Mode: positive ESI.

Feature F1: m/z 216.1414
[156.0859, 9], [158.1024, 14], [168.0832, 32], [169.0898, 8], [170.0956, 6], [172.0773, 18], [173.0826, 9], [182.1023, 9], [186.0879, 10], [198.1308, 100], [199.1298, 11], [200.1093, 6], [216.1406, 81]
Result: Precursor loses H2O to 198.1308. Ranked ion formulas (unconfirmed): C11H22NOS+, score 0.73. The first would be C11H21NOS as [M+H]+. Assuming C11H22NOS+: main product ions: 200.1093 C10H18NOS+, 198.1308 C11H20NS+, 172.0773 C8H14NOS+, 168.0832 C9H14NS+. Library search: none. RT 160 s.

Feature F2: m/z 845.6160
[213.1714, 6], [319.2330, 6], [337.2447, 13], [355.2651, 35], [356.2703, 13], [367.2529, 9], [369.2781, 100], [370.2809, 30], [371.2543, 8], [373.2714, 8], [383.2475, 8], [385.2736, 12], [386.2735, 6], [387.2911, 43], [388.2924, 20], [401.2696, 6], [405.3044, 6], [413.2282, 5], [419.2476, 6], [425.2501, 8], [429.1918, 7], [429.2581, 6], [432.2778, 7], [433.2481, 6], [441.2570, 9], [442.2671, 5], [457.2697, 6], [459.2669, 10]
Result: Ion formula probably C50H85O10+. Estimated probability 0.58. RT 297 s.
Fragment ions: 355.2651 C24H35O2+ | 369.2781 C25H37O2+ | 371.2543 C24H35O3+ | 373.2714 C24H37O3+ | 385.2736 C25H37O3+ | 387.2911 C25H39O3+ | 401.2696 C25H37O4+ | 429.1918 C24H29O7+ | 429.2581 C33H33+ | 433.2481 C32H33O+ | 441.2570 C34H33+ | 457.2697 C31H37O3+ | 459.2669 C34H35O+

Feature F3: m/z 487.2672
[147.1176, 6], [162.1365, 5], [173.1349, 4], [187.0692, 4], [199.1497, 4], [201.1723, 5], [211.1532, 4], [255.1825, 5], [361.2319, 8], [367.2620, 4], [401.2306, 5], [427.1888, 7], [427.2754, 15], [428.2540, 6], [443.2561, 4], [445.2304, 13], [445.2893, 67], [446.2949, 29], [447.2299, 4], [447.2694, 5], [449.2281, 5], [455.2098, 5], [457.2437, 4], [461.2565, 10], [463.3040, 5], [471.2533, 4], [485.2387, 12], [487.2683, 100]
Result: Ion formula probably C26H40NaO7+. This ion alone may not settle the call. Much of the strong signal is not assigned to this ion. RT 343 s.

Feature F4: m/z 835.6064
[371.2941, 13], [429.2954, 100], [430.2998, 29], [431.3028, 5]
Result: Ion formula probably C50H84NaO8+. Class: Steroids and steroid derivatives. Estimated probability 0.69. RT 355 s.

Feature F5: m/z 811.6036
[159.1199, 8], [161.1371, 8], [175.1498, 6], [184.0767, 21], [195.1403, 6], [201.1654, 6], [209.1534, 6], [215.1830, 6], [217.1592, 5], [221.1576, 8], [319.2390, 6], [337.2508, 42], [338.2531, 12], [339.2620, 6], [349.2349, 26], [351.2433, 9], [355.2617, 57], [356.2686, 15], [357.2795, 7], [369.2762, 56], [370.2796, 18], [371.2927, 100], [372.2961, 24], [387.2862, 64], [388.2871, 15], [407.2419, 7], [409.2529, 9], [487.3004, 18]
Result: Ion formula probably C44H86NNaO8P+. The selected precursor is its M+1 isotope peak. Estimated probability 0.75. RT 398 s.

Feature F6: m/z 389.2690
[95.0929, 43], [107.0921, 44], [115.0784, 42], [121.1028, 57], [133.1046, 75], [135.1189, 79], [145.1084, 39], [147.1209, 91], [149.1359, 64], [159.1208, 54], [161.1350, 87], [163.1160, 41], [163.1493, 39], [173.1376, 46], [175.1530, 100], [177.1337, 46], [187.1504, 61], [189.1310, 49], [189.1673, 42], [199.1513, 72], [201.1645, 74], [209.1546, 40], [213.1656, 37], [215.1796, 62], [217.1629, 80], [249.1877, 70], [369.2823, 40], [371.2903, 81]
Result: Ion formula probably C24H37O4+. Much of the strong signal is not assigned to this ion. RT 412 s.

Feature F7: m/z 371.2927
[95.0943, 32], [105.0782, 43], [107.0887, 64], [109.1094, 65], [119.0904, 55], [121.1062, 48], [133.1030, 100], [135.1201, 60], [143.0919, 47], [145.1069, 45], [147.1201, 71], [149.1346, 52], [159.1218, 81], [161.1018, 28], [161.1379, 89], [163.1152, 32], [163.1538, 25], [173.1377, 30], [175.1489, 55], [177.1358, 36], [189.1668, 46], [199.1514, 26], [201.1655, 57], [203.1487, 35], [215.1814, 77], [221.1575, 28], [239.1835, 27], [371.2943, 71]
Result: Fragments with one fitting formula: 163.1538 C6H19N4O+, 145.1069 C5H13N4O+. No confident formula. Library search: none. RT 413 s.

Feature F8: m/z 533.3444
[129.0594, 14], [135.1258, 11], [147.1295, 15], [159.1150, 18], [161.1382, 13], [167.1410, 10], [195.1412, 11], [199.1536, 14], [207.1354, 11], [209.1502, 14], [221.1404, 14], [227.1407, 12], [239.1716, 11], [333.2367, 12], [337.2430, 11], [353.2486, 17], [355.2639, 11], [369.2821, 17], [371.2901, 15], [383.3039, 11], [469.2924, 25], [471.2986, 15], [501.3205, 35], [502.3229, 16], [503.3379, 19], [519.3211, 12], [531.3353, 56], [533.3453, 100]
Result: Precursor loses CH2O to 503.3379, CH4O to 501.3205, C6H10O5 to 371.2901. Fragments with one fitting formula: 161.1382 C6H17N4O+. No confident formula. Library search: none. RT 434 s.

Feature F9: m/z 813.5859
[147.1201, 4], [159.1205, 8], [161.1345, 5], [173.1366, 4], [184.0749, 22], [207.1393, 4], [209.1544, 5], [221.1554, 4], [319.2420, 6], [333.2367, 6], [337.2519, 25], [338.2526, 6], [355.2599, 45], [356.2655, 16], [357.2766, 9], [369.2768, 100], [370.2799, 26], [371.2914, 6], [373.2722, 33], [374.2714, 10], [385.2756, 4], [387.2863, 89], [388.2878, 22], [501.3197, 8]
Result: C49H81O9+; most likely C49H80O9 as [M+H]+. No structure assigned. Class: Steroids and steroid derivatives. Estimated probability 0.85. RT 436 s.
Candidates for C49H80O9 [M+H]+, with the chance of each: COC(=O)CCC(C)C1CCC2C3C(O)CC4CC(OC(=O)CCC(C)C5CCC6C7C(O)CC8CC(O)CCC8(C)C7CC(O)C56C)CCC4(C)C3CC(O)C12C, p=6% | CCCC(C)C1CCC2C3C(O)CC4(C(=O)OC5CCC6(C)C(C5)CC(O)C5C6CC(O)C6(C)C(C(C)CCC(=O)O)CCC56)CC(O)CCC4(C)C3CC(O)C12C, p=4% | not listed, p=90%
Fragment ions: 207.1393 C13H19O2+ | 209.1544 C13H21O2+ | 221.1554 C14H21O2+ | 319.2420 C24H31+ | 337.2519 C24H33O+ | 355.2599 C24H35O2+ | 357.2766 C24H37O2+ | 369.2768 C25H37O2+ | 371.2914 C25H39O2+ | 373.2722 C24H37O3+ | 385.2756 C25H37O3+ | 387.2863 C25H39O3+ | 501.3197 C30H45O6+

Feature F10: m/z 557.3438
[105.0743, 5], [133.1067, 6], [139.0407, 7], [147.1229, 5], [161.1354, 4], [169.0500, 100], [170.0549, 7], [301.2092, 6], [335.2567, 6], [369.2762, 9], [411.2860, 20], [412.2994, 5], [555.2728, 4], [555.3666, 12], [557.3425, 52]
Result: Ion formula probably C31H50NaO7+. Estimated probability 0.55. RT 448 s.
Fragment ions: 169.0500 C8H9O4+ | 411.2860 C25H40NaO3+ | 557.3425 C31H50NaO7+ (precursor)

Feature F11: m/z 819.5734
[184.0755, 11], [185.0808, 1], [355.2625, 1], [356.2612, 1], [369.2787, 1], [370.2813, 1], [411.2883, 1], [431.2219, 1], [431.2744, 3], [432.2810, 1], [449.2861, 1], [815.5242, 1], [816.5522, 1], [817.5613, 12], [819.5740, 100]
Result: Ion formula probably C47H81NO8P+. The selected precursor is its M+1 isotope peak. Estimated probability 0.66. RT 465 s.

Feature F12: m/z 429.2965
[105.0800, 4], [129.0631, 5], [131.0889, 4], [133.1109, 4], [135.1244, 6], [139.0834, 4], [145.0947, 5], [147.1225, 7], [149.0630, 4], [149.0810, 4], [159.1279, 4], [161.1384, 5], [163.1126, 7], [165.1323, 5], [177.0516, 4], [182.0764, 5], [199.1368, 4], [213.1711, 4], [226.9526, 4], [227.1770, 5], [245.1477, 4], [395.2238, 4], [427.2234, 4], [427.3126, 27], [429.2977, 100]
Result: Fragments with one fitting formula: 161.1384 C6H17N4O+, 147.1225 C5H15N4O+. No confident formula. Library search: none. RT 468 s.

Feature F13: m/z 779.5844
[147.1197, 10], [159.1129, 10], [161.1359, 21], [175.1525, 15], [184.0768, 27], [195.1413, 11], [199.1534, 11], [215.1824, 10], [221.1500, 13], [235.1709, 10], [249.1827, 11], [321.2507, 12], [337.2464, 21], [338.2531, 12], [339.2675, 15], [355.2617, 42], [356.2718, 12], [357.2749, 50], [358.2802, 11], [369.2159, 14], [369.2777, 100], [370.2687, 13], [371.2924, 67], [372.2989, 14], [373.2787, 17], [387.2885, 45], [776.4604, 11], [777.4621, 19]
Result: Ion formula probably C49H79O7+. Estimated probability 0.69. RT 475 s.
Fragment ions: 235.1709 C15H23O2+ | 249.1827 C16H25O2+ | 339.2675 C24H35O+ | 355.2617 C24H35O2+ | 357.2749 C24H37O2+ | 369.2777 C25H37O2+ | 371.2924 C25H39O2+ | 387.2885 C25H39O3+

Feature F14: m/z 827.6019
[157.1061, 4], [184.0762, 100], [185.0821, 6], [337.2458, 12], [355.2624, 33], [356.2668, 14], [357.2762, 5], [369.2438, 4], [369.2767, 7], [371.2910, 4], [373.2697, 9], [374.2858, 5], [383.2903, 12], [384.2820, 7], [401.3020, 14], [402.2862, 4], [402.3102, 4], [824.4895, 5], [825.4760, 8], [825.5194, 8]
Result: A weak lead: PC 38:4;O, C46H84NO9P, [M+H]+. The selected precursor is its M+1 isotope peak. Estimated probability 0.66. RT 478 s.

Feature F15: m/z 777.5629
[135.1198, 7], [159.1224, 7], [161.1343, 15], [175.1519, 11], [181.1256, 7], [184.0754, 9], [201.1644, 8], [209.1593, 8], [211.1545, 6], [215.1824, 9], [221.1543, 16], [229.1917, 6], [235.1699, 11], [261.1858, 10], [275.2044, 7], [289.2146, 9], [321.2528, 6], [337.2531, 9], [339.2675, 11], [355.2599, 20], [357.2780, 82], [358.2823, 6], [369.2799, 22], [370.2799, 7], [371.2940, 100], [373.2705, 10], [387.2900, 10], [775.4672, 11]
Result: Fragments with one fitting formula: 159.1224 C6H15N4O+. No confident formula. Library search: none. RT 485 s.

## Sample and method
Source given for the study: animalia
Instrument: maXis
Preparation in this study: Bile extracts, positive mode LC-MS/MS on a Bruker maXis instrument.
Material: bile
Method: positive mode LC-MS/MS, maXis
Study: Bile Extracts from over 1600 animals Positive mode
Tags: Bile Acids, Animals, Bile Salts
